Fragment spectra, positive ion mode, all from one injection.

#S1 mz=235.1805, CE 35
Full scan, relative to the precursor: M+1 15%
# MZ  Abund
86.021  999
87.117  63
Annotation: Best ion formula, uncertain: C14H23N2O+. Some main peaks are unassigned, so the spectrum may be mixed. Eluted at 54.9 min.

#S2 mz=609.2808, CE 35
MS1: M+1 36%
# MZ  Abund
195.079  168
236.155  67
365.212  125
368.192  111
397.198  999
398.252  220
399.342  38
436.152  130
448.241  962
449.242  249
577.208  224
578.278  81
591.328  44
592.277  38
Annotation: Best ion formula, uncertain: C33H41N2O9+. This scan alone may not settle the call. Eluted at 54.9 min.

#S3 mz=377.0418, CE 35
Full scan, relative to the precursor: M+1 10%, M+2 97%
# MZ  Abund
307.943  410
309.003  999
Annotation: Likely inorganic or metal-containing ion. This scan alone may not settle the call. Eluted at 54.9 min.

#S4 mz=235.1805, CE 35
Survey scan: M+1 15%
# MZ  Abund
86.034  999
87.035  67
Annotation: Best ion formula, uncertain: C14H23N2O+. Some main peaks are unassigned, so the spectrum may be mixed. Eluted at 54.9 min.

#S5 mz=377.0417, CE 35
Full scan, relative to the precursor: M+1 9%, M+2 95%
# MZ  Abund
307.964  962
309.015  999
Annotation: Likely inorganic or metal-containing ion. This scan alone may not settle the call. Eluted at 54.9 min.

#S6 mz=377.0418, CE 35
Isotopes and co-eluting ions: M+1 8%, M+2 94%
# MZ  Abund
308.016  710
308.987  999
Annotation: Likely inorganic or metal-containing ion. This scan alone may not settle the call. Eluted at 55.0 min.

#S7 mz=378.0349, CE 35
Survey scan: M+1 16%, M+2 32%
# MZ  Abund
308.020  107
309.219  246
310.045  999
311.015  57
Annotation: Likely inorganic or metal-containing ion. This scan alone may not settle the call. Eluted at 55.0 min.

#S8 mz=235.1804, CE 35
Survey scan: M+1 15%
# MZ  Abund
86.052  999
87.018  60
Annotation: Best ion formula, uncertain: C14H23N2O+. Some main peaks are unassigned, so the spectrum may be mixed. Eluted at 55.0 min.

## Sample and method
Listed for the study as a whole: Jatropha curcas, blank sample
Acquired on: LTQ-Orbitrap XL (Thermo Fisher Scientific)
Run details: isolate: KDRI2022_SE15_JC0001; organism: Jatropha curcas; tissue: fruit; dev stage: stage 1 (female flower-buds)
Data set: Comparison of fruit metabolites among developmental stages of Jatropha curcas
